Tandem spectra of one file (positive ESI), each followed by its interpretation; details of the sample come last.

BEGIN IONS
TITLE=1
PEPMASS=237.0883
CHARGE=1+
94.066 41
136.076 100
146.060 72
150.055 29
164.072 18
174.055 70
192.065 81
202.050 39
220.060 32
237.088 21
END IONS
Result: Likely calcium adduct ion: CaC7H19NO5+. Retention 0.6 min.

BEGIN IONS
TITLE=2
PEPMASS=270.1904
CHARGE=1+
85.030 12
87.045 53 C4H7O2+ loss of C7H21NO4
90.978 12
95.050 11
116.072 12
175.096 100 C8H15O4+ loss of C3H13NO2
193.109 11
203.002 12
246.993 15
254.138 20
END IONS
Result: Ion C11H28NO6+, likely [M+NH4]+ of C11H24O6; structure open. This scan alone may not settle the call. Retention 0.6 min.

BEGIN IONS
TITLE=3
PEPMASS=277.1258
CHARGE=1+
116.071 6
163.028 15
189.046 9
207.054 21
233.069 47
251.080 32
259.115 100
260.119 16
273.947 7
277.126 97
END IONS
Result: Precursor loses H2O to 259.115. Fragments with one fitting formula: 116.071 C5H10NO2+. Retention 0.7 min.

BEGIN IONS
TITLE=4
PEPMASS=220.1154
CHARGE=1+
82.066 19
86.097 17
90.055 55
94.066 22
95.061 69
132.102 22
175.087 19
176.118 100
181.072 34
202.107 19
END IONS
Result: Ion formula probably C9H18NO5+. Retention 0.7 min.

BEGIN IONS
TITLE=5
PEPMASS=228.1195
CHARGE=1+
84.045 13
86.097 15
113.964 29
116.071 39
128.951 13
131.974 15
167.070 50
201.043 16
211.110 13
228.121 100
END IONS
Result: Composition C9H19NNaO4+; not identified further. Another ion of the same compound would help confirm this. Retention 0.7 min.

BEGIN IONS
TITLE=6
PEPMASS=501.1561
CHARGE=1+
102.857 1
102.870 1
137.061 3
206.057 2
235.008 1 C7H7O9+
281.198 1
317.084 21 C11H18NaO9+ loss of C9H12O4
318.090 3
369.121 2
501.157 100 precursor
END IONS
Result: Ion C20H30NaO13+, likely [M+Na]+ of C20H30O13; structure open. This scan alone may not settle the call. Retention 0.7 min.

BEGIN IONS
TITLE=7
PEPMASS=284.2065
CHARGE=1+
89.060 55 C4H9O2+ loss of C8H21NO4
133.086 50
134.089 4
151.096 6 C6H15O4+ loss of C6H15NO2
177.112 8
195.123 4
239.149 100 C10H23O6+ loss of C2H7N
240.152 13
END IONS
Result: Tentatively 3,6,9,12,15-Pentaoxaheptadecan-1-ol, CCOCCOCCOCCOCCOCCO (C12H26O6, [M+NH4]+). Likely class: Organooxygen compounds. Retention 0.7 min.
Possible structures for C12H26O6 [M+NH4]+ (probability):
- 3,6,9,12,15-Pentaoxaheptadecan-1-ol, CCOCCOCCOCCOCCOCCO, p=0.55
- not listed, p=0.45

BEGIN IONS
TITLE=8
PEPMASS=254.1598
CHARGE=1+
87.045 18 C4H7O2+ loss of C6H17NO4
89.060 100 C4H9O2+ loss of C6H15NO4
103.039 14 C4H7O3+ loss of C6H17NO3
106.050 9
133.086 71
149.023 9
177.112 11 C8H17O4+ loss of C2H7NO2
209.101 6 C8H17O6+ loss of C2H7N
230.996 7
239.149 78
END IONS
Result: Ion C10H24NO6+, likely [M+NH4]+ of C10H20O6; structure open. Retention 0.7 min.

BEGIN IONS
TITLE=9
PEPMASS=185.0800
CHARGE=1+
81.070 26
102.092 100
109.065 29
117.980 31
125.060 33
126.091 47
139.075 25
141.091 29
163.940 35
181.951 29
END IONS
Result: Ion formula probably C9H13O4+. Some main peaks are unassigned, so the spectrum may be mixed. Retention 0.7 min.

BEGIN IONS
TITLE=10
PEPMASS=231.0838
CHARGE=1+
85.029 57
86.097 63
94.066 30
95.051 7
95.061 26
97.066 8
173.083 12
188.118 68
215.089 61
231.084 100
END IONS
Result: Fragments with one fitting formula: 95.061 C5H7N2+, 94.066 C6H8N+. Retention 0.7 min.

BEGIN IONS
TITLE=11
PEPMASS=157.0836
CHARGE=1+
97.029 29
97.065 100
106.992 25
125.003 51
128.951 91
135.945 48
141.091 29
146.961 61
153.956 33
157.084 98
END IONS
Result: Ion formula probably C6H14NaO3+. This spectrum alone may not be enough to confirm it. Some main peaks are unassigned, so the spectrum may be mixed. Retention 0.7 min.

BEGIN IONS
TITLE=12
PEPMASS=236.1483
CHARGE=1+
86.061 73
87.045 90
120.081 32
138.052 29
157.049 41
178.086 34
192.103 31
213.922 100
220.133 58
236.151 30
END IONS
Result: Ion formula probably C10H22NO5+. Some main peaks are unassigned, so the spectrum may be mixed. Retention 0.7 min.

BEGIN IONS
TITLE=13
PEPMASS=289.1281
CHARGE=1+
123.044 14 C7H7O2+ loss of C7H10N4O
135.044 14 C8H7O2+ loss of C6H10N4O
139.041 20
171.101 15
176.118 9 C10H14N3+ loss of C4H3NO3
212.070 11 C13H10NO2+ loss of CH7N3O
230.081 60 C13H12NO3+ loss of CH5N3
231.085 9
257.111 7
289.129 100 precursor
END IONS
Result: Ion C14H17N4O3+, likely [M+H]+ of C14H16N4O3; structure open. Retention 0.8 min.

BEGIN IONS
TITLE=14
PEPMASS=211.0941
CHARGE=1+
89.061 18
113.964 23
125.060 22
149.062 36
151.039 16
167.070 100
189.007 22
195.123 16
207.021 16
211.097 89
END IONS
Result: Ion C11H15O4+, likely [M+H]+ of C11H14O4; structure open. Retention 0.8 min.

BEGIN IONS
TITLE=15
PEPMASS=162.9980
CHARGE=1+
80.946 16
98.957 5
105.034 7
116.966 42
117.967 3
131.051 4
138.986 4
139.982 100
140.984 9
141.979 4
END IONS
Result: Reads as inorganic or metal-containing ion. Retention 0.8 min.

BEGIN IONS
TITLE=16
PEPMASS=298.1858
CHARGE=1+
87.045 94 C4H7O2+
89.060 67 C4H9O2+
103.039 62 C4H7O3+ loss of C8H21NO4
121.088 29
131.070 35 C6H11O3+ loss of C6H17NO4
133.086 68
207.123 39 C9H19O5+ loss of C3H9NO2
235.118 33 C10H19O6+ loss of C2H9NO
239.149 38 C10H23O6+ loss of C2H5NO
253.128 100 C10H21O7+ loss of C2H7N
END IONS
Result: Ion formula probably C12H28NO7+. Retention 0.8 min.

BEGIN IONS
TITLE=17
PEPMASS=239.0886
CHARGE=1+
89.060 100 C4H9O2+ loss of C6H7NaO3
90.063 5
133.086 45
134.089 3
151.096 4 C6H15O4+ loss of C4HNaO
177.112 5
195.123 11
END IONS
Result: Ion formula probably C10H16NaO5+. Another ion of the same compound would help confirm this. Retention 0.8 min.

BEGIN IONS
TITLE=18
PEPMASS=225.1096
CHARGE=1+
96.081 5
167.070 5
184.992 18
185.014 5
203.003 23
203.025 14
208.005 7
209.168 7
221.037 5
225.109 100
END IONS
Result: Ion formula probably C10H18NaO4+. Retention 0.8 min.

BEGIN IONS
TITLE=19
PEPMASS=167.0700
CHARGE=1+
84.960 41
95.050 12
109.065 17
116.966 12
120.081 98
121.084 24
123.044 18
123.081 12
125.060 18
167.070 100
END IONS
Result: Precursor loses C2H2O to 125.060, CO2 to 123.081. Fragments with one fitting formula: 125.060 C7H9O2+, 123.081 C8H11O+, 123.044 C7H7O2+, 109.065 C7H9O+, 95.050 C6H7O+. Retention 0.8 min.

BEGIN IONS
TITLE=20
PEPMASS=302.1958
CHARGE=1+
81.070 6 C6H9+
86.097 8 C5H12N+
102.092 100 C5H12NO+
103.096 6
123.044 9 C7H7O2+ loss of C8H21NO3
123.117 27 C9H15+ loss of C6H13NO5
137.062 5
147.044 6 C9H7O2+ loss of C6H21NO3
151.039 30 C8H7O3+ loss of C7H21NO2
302.196 78 precursor
END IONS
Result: [M+H]+ of C15H27NO5, probably CC1(C)CC(OC(=O)CCC(=O)O)CC(C)(C)N1CCO. Retention 0.8 min.
Possible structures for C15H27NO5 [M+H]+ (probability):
- CC1(C)CC(OC(=O)CCC(=O)O)CC(C)(C)N1CCO, p=0.71
- not listed, p=0.29

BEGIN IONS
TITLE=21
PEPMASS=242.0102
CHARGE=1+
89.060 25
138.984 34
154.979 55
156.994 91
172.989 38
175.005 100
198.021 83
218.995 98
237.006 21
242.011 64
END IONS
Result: Likely iron adduct ion: FeC8H12NO4+. Retention 0.8 min.

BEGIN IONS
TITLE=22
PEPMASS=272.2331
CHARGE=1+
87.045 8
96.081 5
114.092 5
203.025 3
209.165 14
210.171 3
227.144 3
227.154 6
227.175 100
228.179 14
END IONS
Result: Precursor loses C2H7N to 227.175. Tentative formulas, best first: C14H30N3O2+ 0.53. If right, neutral C14H29N3O2, [M+H]+. If C14H30N3O2+: fragment formulas: 227.175 C12H23N2O2+, 209.165 C12H21N2O+, 114.092 C6H12NO+, 96.081 C6H10N+, 87.045 C4H7O2+. Retention 0.9 min.

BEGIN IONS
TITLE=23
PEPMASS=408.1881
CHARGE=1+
167.070 100 C9H11O3+
168.074 11
193.089 6
211.099 15 C14H13NO+•
229.110 10 C14H15NO2+•
END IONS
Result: Tentatively COc1cc(CC(O)CO)cc(OC)c1OC1OC(CO)C(O)C(O)C1O or a related isomer (C17H26O10, [M+NH4]+). Retention 0.9 min.
Possible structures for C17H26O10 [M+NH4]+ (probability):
- COc1cc(CC(O)CO)cc(OC)c1OC1OC(CO)C(O)C(O)C1O, p=0.53
- Todatriol glucoside, COc1cc(CC(O)COC2OC(CO)C(O)C(O)C2O)cc(O)c1OC, p=0.10
- COc1cc(CC(O)COC2OC(CO)C(O)C(O)C2O)cc(OC)c1O, p=0.06
- not listed, p=0.31

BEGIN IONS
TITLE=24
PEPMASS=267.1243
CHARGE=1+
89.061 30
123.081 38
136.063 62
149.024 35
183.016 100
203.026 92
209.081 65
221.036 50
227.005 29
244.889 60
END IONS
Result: Unknown. Retention 0.9 min.

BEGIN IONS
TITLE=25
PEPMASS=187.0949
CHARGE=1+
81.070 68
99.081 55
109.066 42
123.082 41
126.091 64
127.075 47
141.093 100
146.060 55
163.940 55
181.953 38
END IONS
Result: Fragments with one fitting formula: 127.075 C7H11O2+, 126.091 C7H12NO+, 99.081 C6H11O+. Retention 0.9 min.

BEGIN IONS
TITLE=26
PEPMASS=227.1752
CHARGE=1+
84.045 8 C4H6NO+ loss of C8H17NO
96.081 17 C6H10N+ loss of C6H13NO2
114.092 14 C6H12NO+ loss of C6H11NO
116.071 4 C5H10NO2+ loss of C7H13N
118.086 9 C5H12NO2+ loss of C7H11N
167.070 13
183.113 14 C9H15N2O2+ loss of C3H8
209.165 20 C12H21N2O+ loss of H2O
210.168 4
227.175 100 precursor
END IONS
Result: Composition C12H23N2O2+; not identified further. This scan alone may not settle the call. Retention 0.9 min.

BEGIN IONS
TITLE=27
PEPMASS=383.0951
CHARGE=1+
86.097 2
140.068 33
165.091 2 C10H13O2+
184.075 2
185.042 20 C6H10NaO5+ loss of C9H10O5
221.043 15 C9H10NaO5+ loss of C6H10O5
243.018 2
252.075 3
320.877 2
383.094 100 precursor
END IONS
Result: Composition C15H20NaO10+; not identified further. Retention 0.9 min.

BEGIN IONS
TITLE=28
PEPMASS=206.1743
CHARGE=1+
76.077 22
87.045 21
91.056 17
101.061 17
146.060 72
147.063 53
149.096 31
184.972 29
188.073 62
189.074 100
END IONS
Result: Ion formula probably C10H24NO3+. This scan alone may not settle the call. Some main peaks are unassigned, so the spectrum may be mixed. Retention 0.9 min.

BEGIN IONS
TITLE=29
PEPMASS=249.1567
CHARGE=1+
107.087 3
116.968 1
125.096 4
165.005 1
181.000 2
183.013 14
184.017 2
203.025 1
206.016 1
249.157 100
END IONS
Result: Composition C12H22N2NaO2+; not identified further. This scan alone may not settle the call. Retention 0.9 min.

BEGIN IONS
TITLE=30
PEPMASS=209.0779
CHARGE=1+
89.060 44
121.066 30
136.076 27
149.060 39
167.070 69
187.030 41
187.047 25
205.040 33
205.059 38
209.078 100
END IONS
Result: Ion formula probably C9H14NaO4+. This scan alone may not settle the call. Some main peaks are unassigned, so the spectrum may be mixed. Retention 1.0 min.

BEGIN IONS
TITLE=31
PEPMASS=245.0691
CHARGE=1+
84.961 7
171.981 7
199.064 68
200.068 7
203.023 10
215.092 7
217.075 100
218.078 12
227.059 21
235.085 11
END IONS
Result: Reads as metal adduct ion. Retention 1.0 min.

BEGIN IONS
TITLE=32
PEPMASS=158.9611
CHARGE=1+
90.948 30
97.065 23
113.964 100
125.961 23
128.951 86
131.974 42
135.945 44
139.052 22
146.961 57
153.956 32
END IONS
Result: Reads as inorganic or metal-containing ion. Retention 1.0 min.

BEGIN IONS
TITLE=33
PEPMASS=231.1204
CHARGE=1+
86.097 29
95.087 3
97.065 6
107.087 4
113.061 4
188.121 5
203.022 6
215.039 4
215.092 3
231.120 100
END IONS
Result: Fragments with one fitting formula: 86.097 C5H12N+. Possible markers: 86.097 (leucine or isoleucine immonium). Retention 1.0 min.

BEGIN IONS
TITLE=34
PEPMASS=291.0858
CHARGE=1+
123.044 54 C7H7O2+ loss of C8H8O4
136.077 10
139.039 100 C7H7O3+ loss of C8H8O3
140.044 9
147.044 19 C9H7O2+ loss of C6H8O4
165.057 18
171.101 14
207.066 13 C11H11O4+ loss of C4H4O2
249.046 13
259.116 20
END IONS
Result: [M+H]+ of C15H14O6, probably epicatechin, Oc1cc(O)c2c(c1)OC(c1ccc(O)c(O)c1)C(O)C2. Likely class: Flavonoids. Retention 1.0 min.
Possible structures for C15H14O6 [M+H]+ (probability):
- epicatechin, Oc1cc(O)c2c(c1)OC(c1ccc(O)c(O)c1)C(O)C2, p=0.79
- Oc1cc(O)c(CC2OC2c2ccc(O)c(O)c2)c(O)c1, p=0.03
- not listed, p=0.18

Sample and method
Source given for the study: environmental samples
Instrument: Q Exactive
Preparation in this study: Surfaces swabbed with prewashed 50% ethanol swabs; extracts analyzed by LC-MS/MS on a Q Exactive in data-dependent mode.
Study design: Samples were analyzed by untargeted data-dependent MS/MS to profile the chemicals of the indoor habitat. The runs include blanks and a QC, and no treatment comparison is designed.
Run details: extract: 50% ethanol swab; setting: roommates apartment; material: surface swab
Project: MS Human Habitat Group 4
